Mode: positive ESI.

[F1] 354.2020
70.0654,70 "C4H8N+" | 72.0811,25 "C4H10N+" | 74.0603,16 | 84.0808,154 "C5H10N+" | 86.0965,26 "C5H12N+" | 110.0711,46 "C5H8N3+" | 122.0710,16 | 125.0709,16 | 130.0867,40 "C6H12NO2+" | 145.0976,20 | 164.0710,16 | 182.0817,49 "C9H12NO3+" | 191.1180,58 "C11H15N2O+" | 207.1133,21 "C11H15N2O2+" | 225.1228,16 | 291.1364,17 | 291.1698,504 "C16H23N2O3+" | 292.1743,21 | 309.1800,108 "C16H25N2O4+" | 310.2114,18 | 354.2025,1000 "C17H28N3O5+ precursor"
Assignment: Best ion formula, uncertain: C17H28N3O5+. Eluted at 32 s.

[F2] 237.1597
72.0810,534 "C4H10N+" | 84.0806,31 | 107.0490,405 "C7H7O+" | 120.0807,927 "C8H10N+" | 149.0597,167 "C9H9O2+" | 178.0859,35 | 192.1019,39 | 220.1331,1000 "C13H18NO2+" | 221.1369,69 | 237.1594,412 "C13H21N2O2+ precursor"
Assignment: [M+H]+ of C13H20N2O2; best candidate, uncertain: N-(4-aminobutyl)-3-(4-hydroxyphenyl)propanimidic acid, NCCCCNC(=O)CCc1ccc(O)cc1. Eluted at 35 s.
Chance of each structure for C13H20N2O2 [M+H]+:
N-(4-aminobutyl)-3-(4-hydroxyphenyl)propanimidic acid, NCCCCNC(=O)CCc1ccc(O)cc1 0.65
N-(4-aminobutyl)-3-(2-hydroxyphenyl)propanamide, NCCCCNC(=O)CCc1ccccc1O 0.03
not listed 0.32

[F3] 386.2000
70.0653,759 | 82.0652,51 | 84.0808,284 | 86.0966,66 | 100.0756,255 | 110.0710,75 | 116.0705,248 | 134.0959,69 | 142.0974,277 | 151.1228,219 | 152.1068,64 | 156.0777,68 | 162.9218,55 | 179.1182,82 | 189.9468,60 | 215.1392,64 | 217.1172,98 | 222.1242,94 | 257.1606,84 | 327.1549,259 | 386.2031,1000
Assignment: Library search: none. No formula scored well. Fragments with one fitting formula: 152.1068 C9H14NO+, 151.1228 C9H15N2+, 142.0974 C6H12N3O+, 134.0959 C9H12N+, 116.0705 C5H10NO2+, 110.0710 C5H8N3+, 100.0756 C5H10NO+, 86.0966 C5H12N+, 84.0808 C5H10N+, 82.0652 C5H8N+, 70.0653 C4H8N+. Eluted at 33 s.

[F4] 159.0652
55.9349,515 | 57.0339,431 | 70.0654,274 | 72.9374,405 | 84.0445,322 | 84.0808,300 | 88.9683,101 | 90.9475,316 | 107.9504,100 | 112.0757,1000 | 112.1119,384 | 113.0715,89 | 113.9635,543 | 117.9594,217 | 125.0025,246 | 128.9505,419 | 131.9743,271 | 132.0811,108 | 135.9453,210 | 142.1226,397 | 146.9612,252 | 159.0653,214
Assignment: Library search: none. No formula scored well. Fragments with one fitting formula: 113.0715 C5H9N2O+, 84.0445 C4H6NO+, 57.0339 C3H5O+. Eluted at 33 s.

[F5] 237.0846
58.0656,69 "C3H8N+" | 70.0653,46 "C4H8N+" | 72.0809,49 "C4H10N+" | 81.0448,32 "C4H5N2+" | 84.0807,86 "C5H10N+" | 86.0964,22 "C5H12N+" | 95.0605,31 "C5H7N2+" | 101.1069,21 "C5H13N2+" | 116.0702,77 "C5H10NO2+" | 123.0550,472 "C6H7N2O+" | 136.0756,17 | 138.0534,18 | 140.0317,271 "C4H7NNaO3+" | 141.0657,37 "C6H9N2O2+" | 146.0597,65 "C9H8NO+" | 150.0550,38 "C8H8NO2+" | 176.0704,44 | 192.0651,36 | 192.0877,73 | 192.1021,17 | 220.0583,49 "C9H11NNaO4+" | 237.0843,1000 "C9H14N2NaO4+ precursor"
Assignment: Best ion formula, uncertain: C9H14N2NaO4+. Eluted at 26 s.

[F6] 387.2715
60.0559,58 | 67.9677,44 | 70.0654,1000 "C4H8N+" | 72.0812,76 "C4H10N+" | 84.0812,228 "C5H10N+" | 86.0967,208 "C5H12N+" | 211.1562,98 | 215.1394,410 "C10H19N2O3+" | 225.1719,339 | 274.1854,61 | 288.2038,99 "C12H26N5O3+" | 337.7289,64 | 387.2716,948 "C17H35N6O4+ precursor"
Assignment: Likely formula C17H34N6O4 ([M+H]+, ion C17H35N6O4+). A better scan would help confirm this. Eluted at 37 s.

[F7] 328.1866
70.0653,812 "C4H8N+" | 72.0813,314 "C4H10N+" | 84.0445,113 "C4H6NO+" | 84.0807,592 "C5H10N+" | 86.0600,80 "C4H8NO+" | 86.0966,101 "C5H12N+" | 110.0712,836 "C5H8N3+" | 116.0706,118 "C5H10NO2+" | 126.0547,57 "C6H8NO2+" | 129.1026,72 "C6H13N2O+" | 130.0863,94 "C6H12NO2+" | 156.0769,736 "C6H10N3O2+" | 199.1078,62 "C9H15N2O3+" | 211.0732,55 | 213.0880,63 | 213.1250,59 | 231.1346,394 "C10H19N2O4+" | 251.2411,58 | 282.1829,207 | 310.0883,57 | 310.1279,76 | 328.1873,1000 "C15H26N3O5+ precursor"
Assignment: Best ion formula, uncertain: C15H26N3O5+. Eluted at 27 s.

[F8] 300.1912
55.0547,79 "C4H7+" | 70.0654,544 "C4H8N+" | 72.0811,271 "C4H10N+" | 84.0808,583 "C5H10N+" | 86.0964,177 "C5H12N+" | 110.0714,419 "C5H8N3+" | 112.0870,82 "C5H10N3+" | 116.0707,204 "C5H10NO2+" | 121.0645,297 "C8H9O+" | 130.0862,141 "C6H12NO2+" | 150.0917,248 "C9H12NO+" | 152.0707,121 "C8H10NO2+" | 156.0766,169 "C6H10N3O2+" | 185.1037,162 | 187.1077,75 "C8H15N2O3+" | 236.1268,133 | 254.1371,199 | 254.1870,125 "C13H24N3O2+" | 255.1451,97 | 255.1700,432 "C13H23N2O3+" | 282.1341,138 | 300.1931,1000 "C14H26N3O4+ precursor"
Assignment: Best ion formula, uncertain: C14H26N3O4+. A better scan would help confirm this. Eluted at 27 s.

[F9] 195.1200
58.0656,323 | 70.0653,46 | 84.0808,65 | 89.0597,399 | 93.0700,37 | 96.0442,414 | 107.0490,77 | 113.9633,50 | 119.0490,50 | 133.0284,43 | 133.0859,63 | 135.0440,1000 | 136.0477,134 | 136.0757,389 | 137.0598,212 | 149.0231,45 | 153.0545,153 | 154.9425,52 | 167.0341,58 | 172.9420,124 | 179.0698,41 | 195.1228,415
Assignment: Best ion formula, uncertain: C11H16NO2+. The selected precursor is its M+1 isotope peak. Eluted at 34 s.

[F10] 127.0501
53.9395,16 | 55.0547,28 "C4H7+" | 56.0498,24 "C3H6N+" | 69.0337,18 "C4H5O+" | 70.0654,19 | 71.0493,17 "C4H7O+" | 81.0336,62 | 81.0698,17 | 82.0287,22 "C4H4NO+" | 82.0652,104 | 84.0445,108 "C4H6NO+" | 84.0807,32 | 84.9598,52 | 86.9926,16 | 99.0438,23 | 100.0243,29 | 100.0755,24 | 105.0031,26 | 109.0285,74 | 109.0395,97 "C5H5N2O+" | 110.0235,299 "C5H4NO2+" | 127.0499,1000 "C5H7N2O2+ precursor"
Assignment: [M+H]+ of C5H6N2O2, probably Thymine, Cc1cnc(O)nc1O. Class: Diazines. Eluted at 29 s.
Chance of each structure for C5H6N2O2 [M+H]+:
Thymine, Cc1cnc(O)nc1O 0.87
not listed 0.13

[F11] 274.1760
56.0498,76 "C3H6N+" | 61.0111,66 | 70.0655,299 "C4H8N+" | 72.0810,174 "C4H10N+" | 84.0808,694 "C5H10N+" | 86.0965,1000 "C5H12N+" | 98.0602,62 "C5H8NO+" | 104.0528,62 | 116.0705,67 "C5H10NO2+" | 129.1020,216 "C6H13N2O+" | 130.0864,100 "C6H12NO2+" | 133.0318,163 | 153.0648,46 | 157.0434,221 | 157.1337,624 "C8H17N2O+" | 162.0551,161 | 174.1243,43 "C7H16N3O2+" | 175.1187,77 | 182.0432,56 | 185.1287,172 "C9H17N2O2+" | 232.9267,49 | 256.0630,833
Assignment: Best ion formula, uncertain: C12H24N3O4+. Another ion of the same compound would help confirm this. Eluted at 34 s.

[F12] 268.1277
55.0545,42 "C4H7+" | 70.0655,164 "C4H8N+" | 84.0809,165 "C5H10N+" | 86.0965,59 "C5H12N+" | 101.0596,32 | 110.0713,100 "C5H8N3+" | 112.0754,47 "C6H10NO+" | 116.0706,34 | 120.0808,50 "C8H10N+" | 124.0758,43 "C7H10NO+" | 130.0859,30 | 136.0617,149 | 138.0161,37 | 152.0707,44 "C8H10NO2+" | 155.0427,1000 "C4H8N2NaO3+" | 156.0772,37 | 168.0645,34 | 182.0810,42 "C9H12NO3+" | 207.1132,45 | 223.1461,42 | 268.1256,905 "C10H19N3NaO4+ precursor"
Assignment: Best ion formula, uncertain: C10H19N3NaO4+. Another ion of the same compound would help confirm this. Eluted at 33 s.

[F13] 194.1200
58.0655,198 "C3H8N+" | 107.0488,41 "C7H7O+" | 135.0438,609 "C8H7O2+" | 188.9242,19 | 194.1173,1000 "C11H16NO2+ precursor"
Assignment: Likely formula C11H15NO2 ([M+H]+, ion C11H16NO2+). Eluted at 36 s.
Chance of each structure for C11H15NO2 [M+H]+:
Butyl 4-aminobenzoate, CCCCOC(=O)c1ccc(N)cc1 0.30
pentyl pyridine-4-carboxylate, CCCCCOC(=O)c1ccncc1 0.07
not listed 0.63

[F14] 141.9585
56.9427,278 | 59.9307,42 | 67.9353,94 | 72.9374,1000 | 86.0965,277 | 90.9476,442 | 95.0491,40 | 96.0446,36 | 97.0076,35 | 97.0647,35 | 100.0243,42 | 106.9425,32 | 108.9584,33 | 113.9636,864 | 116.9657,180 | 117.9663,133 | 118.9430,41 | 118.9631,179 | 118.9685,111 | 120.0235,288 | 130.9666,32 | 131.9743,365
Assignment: Likely inorganic or metal-containing ion. Eluted at 37 s.

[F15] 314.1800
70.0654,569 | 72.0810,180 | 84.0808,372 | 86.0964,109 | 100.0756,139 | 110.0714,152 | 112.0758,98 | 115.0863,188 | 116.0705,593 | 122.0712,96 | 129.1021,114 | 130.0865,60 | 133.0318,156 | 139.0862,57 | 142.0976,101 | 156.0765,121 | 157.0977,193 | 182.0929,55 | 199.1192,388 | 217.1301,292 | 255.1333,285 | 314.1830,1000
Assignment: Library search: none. No formula scored well. Fragments with one fitting formula: 142.0976 C6H12N3O+, 139.0862 C7H11N2O+, 130.0865 C6H12NO2+, 129.1021 C6H13N2O+, 116.0705 C5H10NO2+, 115.0863 C5H11N2O+, 112.0758 C6H10NO+, 110.0714 C5H8N3+, 100.0756 C5H10NO+, 86.0964 C5H12N+, 84.0808 C5H10N+, 72.0810 C4H10N+, 70.0654 C4H8N+. Eluted at 26 s.

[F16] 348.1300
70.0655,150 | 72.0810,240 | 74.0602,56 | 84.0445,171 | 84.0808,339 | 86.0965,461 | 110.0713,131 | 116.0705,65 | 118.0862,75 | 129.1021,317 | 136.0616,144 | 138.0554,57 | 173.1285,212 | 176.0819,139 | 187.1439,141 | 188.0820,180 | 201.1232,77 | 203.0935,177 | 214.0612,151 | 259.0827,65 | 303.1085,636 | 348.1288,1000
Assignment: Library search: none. Candidate ion formulas, none certain: C15H18N5O5+ (96% of fragment height). Mass differences fit CH3NO to 303.1085. Fragments with one fitting formula: 173.1285 C8H17N2O2+, 138.0554 C7H8NO2+, 136.0616 C5H6N5+, 129.1021 C6H13N2O+, 118.0862 C5H12NO2+, 116.0705 C5H10NO2+, 110.0713 C5H8N3+, 86.0965 C5H12N+, 84.0808 C5H10N+, 84.0445 C4H6NO+, 74.0602 C3H8NO+, 72.0810 C4H10N+, 70.0655 C4H8N+. Eluted at 29 s.

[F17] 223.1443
55.0547,283 "C4H7+" | 58.0654,65 "C3H8N+" | 70.0654,161 "C4H8N+" | 82.0652,156 "C5H8N+" | 84.0808,350 "C5H10N+" | 86.0963,65 "C5H12N+" | 101.0596,434 "C5H9O2+" | 107.0487,74 "C7H7O+" | 108.0447,60 "C6H6NO+" | 123.0915,452 "C7H11N2+" | 136.0618,92 | 138.0547,90 "C7H8NO2+" | 160.0757,61 "C10H10NO+" | 176.0706,66 | 177.0540,70 | 177.1020,66 "C10H13N2O+" | 178.0722,177 | 178.0863,230 "C10H12NO2+" | 180.1015,78 "C10H14NO2+" | 205.0974,843 | 206.0792,106 | 223.1434,1000 "C12H19N2O2+ precursor"
Assignment: Best ion formula, uncertain: C12H19N2O2+. Eluted at 27 s.

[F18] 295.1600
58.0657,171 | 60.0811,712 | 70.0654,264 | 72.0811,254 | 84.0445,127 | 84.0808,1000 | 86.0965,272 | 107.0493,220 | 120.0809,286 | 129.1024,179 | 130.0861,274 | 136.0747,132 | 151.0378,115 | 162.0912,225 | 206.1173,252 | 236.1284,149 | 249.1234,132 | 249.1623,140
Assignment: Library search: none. No formula scored well. Fragments with one fitting formula: 130.0861 C6H12NO2+, 129.1024 C6H13N2O+, 120.0809 C8H10N+, 86.0965 C5H12N+, 84.0808 C5H10N+, 84.0445 C4H6NO+, 72.0811 C4H10N+, 70.0654 C4H8N+, 60.0811 C3H10N+, 58.0657 C3H8N+. Eluted at 37 s.

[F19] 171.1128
70.0654,56 "C4H8N+" | 72.0446,201 "C3H6NO+" | 72.0810,35 | 83.0856,50 "C6H11+" | 86.0965,1000 "C5H12N+" | 87.0998,36 | 89.0709,254 "C3H9N2O+" | 89.9399,41 | 107.9502,36 | 124.0755,40 "C7H10NO+" | 130.9662,78 | 143.1178,177 "C7H15N2O+" | 148.9769,166
Assignment: Likely formula C8H14N2O2 ([M+H]+, ion C8H15N2O2+). Eluted at 34 s.
Chance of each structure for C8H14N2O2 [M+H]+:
2-methyl-5-propan-2-yl-2,5-dihydropyrazine-3,6-diol, CC1N=C(O)C(C(C)C)N=C1O 0.06
3-(2-methylpropyl)piperazine-2,5-dione, CC(C)CC1NC(=O)CNC1=O 0.04
not listed 0.90

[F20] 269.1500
55.0547,54 "C4H7+" | 69.0450,178 "C3H5N2+" | 70.0654,351 "C4H8N+" | 84.0808,240 "C5H10N+" | 86.0965,71 "C5H12N+" | 101.0595,59 "C5H9O2+" | 110.0601,48 "C6H8NO+" | 110.0712,343 | 112.0756,185 "C6H10NO+" | 124.0755,208 "C7H10NO+" | 130.0861,67 "C6H12NO2+" | 136.0757,59 "C8H10NO+" | 151.0628,185 "C8H9NO2+•" | 152.0701,226 "C8H10NO2+" | 155.0425,445 | 155.0815,58 "C7H11N2O2+" | 156.0766,210 | 169.0973,161 "C8H13N2O2+" | 170.0816,59 "C8H12NO3+" | 182.0807,112 "C9H12NO3+" | 223.1434,284 "C12H19N2O2+" | 269.1498,1000 "C13H21N2O4+ precursor"
Assignment: Best ion formula, uncertain: C13H21N2O4+. Eluted at 33 s.
Chance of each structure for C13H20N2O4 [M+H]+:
Cc1ncc(CO)c(CNC(C(=O)O)C(C)C)c1O 0.21
not listed 0.79

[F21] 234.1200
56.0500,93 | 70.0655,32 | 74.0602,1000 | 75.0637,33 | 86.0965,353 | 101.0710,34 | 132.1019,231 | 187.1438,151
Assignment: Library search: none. No formula scored well. Fragments with one fitting formula: 132.1019 C6H14NO2+, 86.0965 C5H12N+, 74.0602 C3H8NO+, 56.0500 C3H6N+. Eluted at 38 s.

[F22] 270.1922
70.0654,232 "C4H8N+" | 84.0810,136 "C5H10N+" | 98.0600,44 "C5H8NO+" | 110.0717,60 "C5H8N3+" | 112.0753,59 "C6H10NO+" | 112.0870,54 "C5H10N3+" | 128.1068,69 "C7H14NO+" | 132.8408,37 | 138.1272,37 | 157.1085,87 "C6H13N4O+" | 183.1491,359 "C10H19N2O+" | 211.1440,1000 "C11H19N2O2+" | 225.1706,41 "C11H21N4O+" | 242.1970,186 "C11H24N5O+" | 253.1647,158 "C12H21N4O2+" | 270.1921,836 "C12H24N5O2+ precursor"
Assignment: [M+H]+ of C12H23N5O2; a weak lead is cyclo(L-Leu-Arg), CC(C)CC1NC(=O)C(CCCNC(=N)N)NC1=O or something close to it. Class: Carboxylic acids and derivatives. Eluted at 39 s.
Chance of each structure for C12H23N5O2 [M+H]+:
cyclo(L-Leu-Arg), CC(C)CC1NC(=O)C(CCCNC(=N)N)NC1=O 0.44
CCC(C)C1NC(=O)C(CCCNC(=N)N)NC1=O (in silico) 0.07
not listed 0.49

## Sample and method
Organism: Mus musculus
MS platform: Q Exactive
Preparation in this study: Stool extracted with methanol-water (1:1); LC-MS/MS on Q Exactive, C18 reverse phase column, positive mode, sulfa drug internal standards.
Sample metadata: latitude and longitude as deposited: 42.06 N, 87.67 W; method: C18 reverse phase, positive mode, Q Exactive; time: post stress; material: stool; extract: methanol-water (1:1); strain: C57BL/6N; treatment: MV; sleep: ad libitum
Title: ONR Primary - Stool
